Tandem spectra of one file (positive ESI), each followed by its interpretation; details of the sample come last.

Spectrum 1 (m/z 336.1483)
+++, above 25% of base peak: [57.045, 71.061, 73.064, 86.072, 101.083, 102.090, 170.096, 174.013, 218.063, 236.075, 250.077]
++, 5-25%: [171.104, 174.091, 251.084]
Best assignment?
Tentative composition C15H22N5O2S+. Estimated probability 0.76. RT = 592 s.
Assigned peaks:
- 57.045 = C2H5N2+
- 71.061 = C3H7N2+
- 86.072 = C3H8N3+
- 218.063 = C12H12NOS+
- 250.077 = C10H12N5OS+
- 251.084 = C12H15N2O2S+

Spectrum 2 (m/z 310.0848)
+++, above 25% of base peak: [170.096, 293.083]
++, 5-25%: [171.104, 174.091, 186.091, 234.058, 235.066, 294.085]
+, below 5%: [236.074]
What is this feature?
Probably not a sample metabolite as such: calcium adduct ion, CaC9H21N3O4Cl+. Estimated probability 0.51. RT = 788 s

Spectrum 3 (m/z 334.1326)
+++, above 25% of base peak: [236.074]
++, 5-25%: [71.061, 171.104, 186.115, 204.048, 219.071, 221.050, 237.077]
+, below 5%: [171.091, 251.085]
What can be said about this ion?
Formula candidates: C15H20N5O2S+ 0.31. Fragments with one fitting formula: 71.061 C3H7N2+. RT = 552 s

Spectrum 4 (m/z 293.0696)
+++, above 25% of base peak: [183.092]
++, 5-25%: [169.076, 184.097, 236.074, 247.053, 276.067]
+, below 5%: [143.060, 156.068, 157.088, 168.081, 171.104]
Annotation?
Likely formula C12H12N4O3S ([M+H]+, ion C12H13N4O3S+). Some main peaks are unassigned, so the spectrum may be mixed. RT = 504 s

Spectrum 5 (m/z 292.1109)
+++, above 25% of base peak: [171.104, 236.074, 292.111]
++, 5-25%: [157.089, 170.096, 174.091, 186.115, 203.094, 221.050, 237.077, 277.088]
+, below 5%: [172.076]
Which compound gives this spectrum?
[M+H]+ of C14H17N3O2S; best candidate, uncertain: CC=NNS(=O)(=O)c1cccc2c(N(C)C)cccc12. Likely class: Naphthalenes. Estimated probability 0.57. RT = 788 s.
Assigned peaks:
- 172.076 = C11H10NO+
- 292.111 = C14H18N3O2S+ (precursor)
Ranked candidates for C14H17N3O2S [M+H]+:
- CC=NNS(=O)(=O)c1cccc2c(N(C)C)cccc12, p=0.57
- not listed, p=0.43

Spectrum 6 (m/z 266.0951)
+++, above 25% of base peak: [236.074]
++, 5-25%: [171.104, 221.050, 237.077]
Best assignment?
Likely metal adduct ion. Estimated probability 0.78. RT = 628 s

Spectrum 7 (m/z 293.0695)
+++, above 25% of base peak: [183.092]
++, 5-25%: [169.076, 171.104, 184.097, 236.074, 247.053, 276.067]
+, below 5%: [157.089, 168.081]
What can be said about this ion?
Likely formula C12H12N4O3S ([M+H]+, ion C12H13N4O3S+). Some main peaks are unassigned, so the spectrum may be mixed. RT = 535 s

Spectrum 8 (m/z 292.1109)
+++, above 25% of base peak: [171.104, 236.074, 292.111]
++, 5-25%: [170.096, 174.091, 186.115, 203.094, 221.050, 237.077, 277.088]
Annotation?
[M+H]+ of C14H17N3O2S; best candidate, uncertain: CC=NNS(=O)(=O)c1cccc2c(N(C)C)cccc12. Likely class: Naphthalenes. Estimated probability 0.57. RT = 750 s.
Ranked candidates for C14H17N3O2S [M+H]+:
- CC=NNS(=O)(=O)c1cccc2c(N(C)C)cccc12, p=0.57
- not listed, p=0.43

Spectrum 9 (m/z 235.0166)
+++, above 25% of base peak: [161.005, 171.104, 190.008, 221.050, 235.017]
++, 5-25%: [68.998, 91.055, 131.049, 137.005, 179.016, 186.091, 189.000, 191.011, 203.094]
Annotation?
Tentative composition C10H7N2O3S+. RT = 545 s

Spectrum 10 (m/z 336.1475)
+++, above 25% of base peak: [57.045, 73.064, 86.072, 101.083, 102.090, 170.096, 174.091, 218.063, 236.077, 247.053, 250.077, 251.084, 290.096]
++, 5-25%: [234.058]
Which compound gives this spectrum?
Tentative composition C15H22N5O2S+. Estimated probability 0.76. RT = 534 s.
Assigned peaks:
- 57.045 = C2H5N2+
- 73.064 = C4H9O+
- 86.072 = C3H8N3+
- 218.063 = C12H12NOS+
- 234.058 = C12H12NO2S+
- 247.053 = C12H11N2O2S+
- 250.077 = C10H12N5OS+
- 251.084 = C12H15N2O2S+
- 290.096 = C14H16N3O2S+

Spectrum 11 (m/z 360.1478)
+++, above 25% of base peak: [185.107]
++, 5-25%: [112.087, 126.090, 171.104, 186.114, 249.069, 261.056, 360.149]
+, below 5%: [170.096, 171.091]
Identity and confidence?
Unassigned. RT = 581 s

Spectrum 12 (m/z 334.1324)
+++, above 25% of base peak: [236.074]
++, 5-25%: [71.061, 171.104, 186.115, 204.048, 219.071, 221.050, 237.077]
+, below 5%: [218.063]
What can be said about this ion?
Formula candidates: C15H20N5O2S+ 0.21. Fragments with one fitting formula: 71.061 C3H7N2+. RT = 581 s

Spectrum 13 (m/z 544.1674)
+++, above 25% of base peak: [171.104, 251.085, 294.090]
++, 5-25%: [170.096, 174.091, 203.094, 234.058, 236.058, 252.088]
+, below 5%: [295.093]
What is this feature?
Formula candidates: C23H30NO14+ 0.23. RT = 715 s

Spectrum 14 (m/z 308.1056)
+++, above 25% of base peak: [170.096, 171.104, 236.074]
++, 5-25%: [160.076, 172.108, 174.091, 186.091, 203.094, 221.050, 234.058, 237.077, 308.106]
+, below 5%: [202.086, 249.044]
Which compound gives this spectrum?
Likely formula C14H17N3O3S ([M+H]+, ion C14H18N3O3S+). Likely class: Naphthalenes. Estimated probability 0.75. RT = 583 s.
Assigned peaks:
- 160.076 = C10H10NO+
- 186.091 = C12H12NO+
- 202.086 = C12H12NO2+
- 234.058 = C12H12NO2S+
- 308.106 = C14H18N3O3S+ (precursor)
Ranked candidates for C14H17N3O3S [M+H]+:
- CC(=O)NNS(=O)(=O)c1cccc2c(N(C)C)cccc12 (in silico), p=0.13
- CN(C)c1cccc2c(S(=O)(=O)NCC(N)=O)cccc12, p=0.04
- not listed, p=0.83

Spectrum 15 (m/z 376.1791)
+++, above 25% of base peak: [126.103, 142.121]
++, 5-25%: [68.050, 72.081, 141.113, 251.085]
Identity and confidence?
Likely formula C18H25N5O2S ([M+H]+, ion C18H26N5O2S+). Estimated probability 0.70. RT = 530 s.
Assigned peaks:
- 68.050 = C4H6N+
- 72.081 = C4H10N+
- 126.103 = C6H12N3+
- 141.113 = C6H13N4+
- 251.085 = C12H15N2O2S+

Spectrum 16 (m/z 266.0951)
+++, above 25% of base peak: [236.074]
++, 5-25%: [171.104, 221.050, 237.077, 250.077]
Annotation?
Likely metal adduct ion. Estimated probability 0.78. RT = 579 s

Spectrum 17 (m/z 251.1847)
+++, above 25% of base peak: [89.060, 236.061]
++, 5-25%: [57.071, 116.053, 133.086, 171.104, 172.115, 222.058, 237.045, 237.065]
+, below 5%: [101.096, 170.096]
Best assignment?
[M+H]+ of C12H26O5; best candidate, uncertain: Tetraethyleneglycol monobutyl ether, CCCCOCCOCCOCCOCCO. RT = 575 s

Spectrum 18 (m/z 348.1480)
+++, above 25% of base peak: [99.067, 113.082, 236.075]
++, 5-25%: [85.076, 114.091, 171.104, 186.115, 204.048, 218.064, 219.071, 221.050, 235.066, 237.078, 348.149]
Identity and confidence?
Formula candidates: C16H22N5O2S+ 0.19. Fragments with one fitting formula: 85.076 C4H9N2+. RT = 587 s

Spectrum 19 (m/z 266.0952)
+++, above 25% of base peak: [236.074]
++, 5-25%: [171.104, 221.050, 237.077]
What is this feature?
Likely metal adduct ion. Estimated probability 0.78. RT = 737 s

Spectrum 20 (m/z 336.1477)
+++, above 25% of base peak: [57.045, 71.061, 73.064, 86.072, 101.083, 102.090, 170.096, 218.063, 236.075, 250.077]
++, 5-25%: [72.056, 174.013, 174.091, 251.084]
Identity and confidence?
Tentative composition C15H22N5O2S+. Estimated probability 0.76. RT = 556 s.
Assigned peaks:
- 57.045 = C2H5N2+
- 71.061 = C3H7N2+
- 73.064 = C4H9O+
- 86.072 = C3H8N3+
- 218.063 = C12H12NOS+
- 250.077 = C10H12N5OS+
- 251.084 = C12H15N2O2S+

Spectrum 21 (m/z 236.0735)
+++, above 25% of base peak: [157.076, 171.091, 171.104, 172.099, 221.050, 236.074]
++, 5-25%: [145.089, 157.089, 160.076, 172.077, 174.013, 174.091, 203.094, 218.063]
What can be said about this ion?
Likely formula C12H13NO2S ([M+H]+, ion C12H14NO2S+). Likely class: Naphthalenes. Estimated probability 0.90. RT = 596 s.
Assigned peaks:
- 160.076 = C10H10NO+
- 172.077 = C11H10NO+
- 218.063 = C12H12NOS+
Ranked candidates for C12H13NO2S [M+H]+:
- 5-(dimethylamino)naphthalene-1-sulfinic acid, CN(C)c1cccc2c(S(=O)O)cccc12, p=0.45
- not listed, p=0.55

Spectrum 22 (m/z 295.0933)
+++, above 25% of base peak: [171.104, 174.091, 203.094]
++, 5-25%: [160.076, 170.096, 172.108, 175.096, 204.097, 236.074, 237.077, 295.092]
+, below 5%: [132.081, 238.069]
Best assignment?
Likely formula C13H15N3O3S ([M+H]+, ion C13H16N3O3S+). Likely class: Naphthalenes. The selected precursor is its M+1 isotope peak. Estimated probability 0.84. RT = 784 s

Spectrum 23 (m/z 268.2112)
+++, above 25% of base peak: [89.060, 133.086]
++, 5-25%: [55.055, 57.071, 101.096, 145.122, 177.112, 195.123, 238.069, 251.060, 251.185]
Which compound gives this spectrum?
Likely Tetraethyleneglycol monobutyl ether, CCCCOCCOCCOCCOCCO (C12H26O5, [M+NH4]+). Likely class: Organooxygen compounds. Estimated probability 0.90. RT = 571 s.
Assigned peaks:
- 55.055 = C4H7+
- 57.071 = C4H9+ (piece *CCCC)
- 89.060 = C4H9O2+ (piece *CCOCCO)
- 101.096 = C6H13O+ (piece *CCOCCCC)
- 133.086 = C6H13O3+ (piece *CCOCCOCCO)
- 145.122 = C8H17O2+ (piece *CCOCCOCCCC)
- 195.123 = C8H19O5+ (piece *OCCOCCOCCOCCO)
- 251.185 = C12H27O5+
Ranked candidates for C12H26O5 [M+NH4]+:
- Tetraethyleneglycol monobutyl ether, CCCCOCCOCCOCCOCCO, p=0.90
- not listed, p=0.10

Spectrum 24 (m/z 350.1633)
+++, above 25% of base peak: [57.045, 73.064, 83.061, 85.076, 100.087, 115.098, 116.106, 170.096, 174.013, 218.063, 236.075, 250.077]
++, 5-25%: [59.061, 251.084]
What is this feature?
Tentative composition C16H24N5O2S+. Estimated probability 0.76. RT = 606 s.
Assigned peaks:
- 57.045 = C2H5N2+
- 59.061 = C2H7N2+
- 73.064 = C4H9O+
- 83.061 = C4H7N2+
- 85.076 = C4H9N2+
- 100.087 = C4H10N3+
- 115.098 = C4H11N4+
- 218.063 = C12H12NOS+
- 250.077 = C10H12N5OS+
- 251.084 = C12H15N2O2S+

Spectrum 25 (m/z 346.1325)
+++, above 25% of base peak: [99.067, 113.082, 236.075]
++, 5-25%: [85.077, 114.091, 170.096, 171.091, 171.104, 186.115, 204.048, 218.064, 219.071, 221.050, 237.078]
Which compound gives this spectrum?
Tentative composition C16H20N5O2S+. This spectrum alone may not be enough to confirm it. Estimated probability 0.53. RT = 587 s.
Assigned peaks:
- 85.077 = C4H9N2+
- 113.082 = C4H9N4+
- 114.091 = C6H12NO+
- 204.048 = C11H10NOS+
- 218.064 = C12H12NOS+
- 219.071 = C10H11N4S+
- 221.050 = C9H9N4OS+

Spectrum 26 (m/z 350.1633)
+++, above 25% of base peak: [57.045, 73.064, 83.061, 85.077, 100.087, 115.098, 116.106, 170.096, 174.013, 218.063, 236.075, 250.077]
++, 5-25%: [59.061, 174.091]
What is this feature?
Tentative composition C16H24N5O2S+. Estimated probability 0.76. RT = 630 s.
Assigned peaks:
- 57.045 = C2H5N2+
- 59.061 = C2H7N2+
- 73.064 = C4H9O+
- 83.061 = C4H7N2+
- 85.077 = C4H9N2+
- 100.087 = C4H10N3+
- 115.098 = C4H11N4+
- 218.063 = C12H12NOS+
- 250.077 = C10H12N5OS+

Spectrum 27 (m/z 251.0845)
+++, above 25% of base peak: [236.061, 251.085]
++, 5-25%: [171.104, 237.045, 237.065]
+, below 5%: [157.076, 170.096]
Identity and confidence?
Likely Dansylamide, CN(C)c1cccc2c(S(N)(=O)=O)cccc12 (C12H14N2O2S, [M+H]+). Likely class: Naphthalenes. Estimated probability 0.77. RT = 766 s.
Assigned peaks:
- 157.076 = C10H9N2+
- 251.085 = C12H15N2O2S+ (precursor)
Ranked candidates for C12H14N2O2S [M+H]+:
- Dansylamide, CN(C)c1cccc2c(S(N)(=O)=O)cccc12, p=0.77
- not listed, p=0.23

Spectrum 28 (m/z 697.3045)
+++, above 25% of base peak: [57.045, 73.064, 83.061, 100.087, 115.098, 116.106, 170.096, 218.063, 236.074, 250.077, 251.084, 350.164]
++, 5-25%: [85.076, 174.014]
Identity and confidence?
Fragments with one fitting formula: 85.076 C4H9N2+, 57.045 C2H5N2+. RT = 614 s

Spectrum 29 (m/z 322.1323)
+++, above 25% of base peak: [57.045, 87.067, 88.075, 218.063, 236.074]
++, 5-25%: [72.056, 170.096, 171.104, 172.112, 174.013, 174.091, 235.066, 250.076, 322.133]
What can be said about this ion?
Tentatively CN=C(N)NNS(=O)(=O)c1cccc2c(N(C)C)cccc12 or a related isomer (C14H19N5O2S, [M+H]+). Likely class: Naphthalenes. Estimated probability 0.52. RT = 522 s.
Assigned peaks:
- 57.045 = C2H5N2+
- 172.112 = C12H14N+
- 218.063 = C12H12NOS+
- 235.066 = C10H11N4OS+
- 250.076 = C10H12N5OS+
- 322.133 = C14H20N5O2S+ (precursor)
Ranked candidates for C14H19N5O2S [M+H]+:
- CN=C(N)NNS(=O)(=O)c1cccc2c(N(C)C)cccc12, p=0.37
- CC(=NN)NNS(=O)(=O)c1cccc2c(N(C)C)cccc12 (in silico), p=0.05
- not listed, p=0.58

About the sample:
Source given for the study: environmental samples
Study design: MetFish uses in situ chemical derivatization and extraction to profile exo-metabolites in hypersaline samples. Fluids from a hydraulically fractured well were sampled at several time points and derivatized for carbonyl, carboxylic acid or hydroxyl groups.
Sample: method: carbonyl derivatization
Project: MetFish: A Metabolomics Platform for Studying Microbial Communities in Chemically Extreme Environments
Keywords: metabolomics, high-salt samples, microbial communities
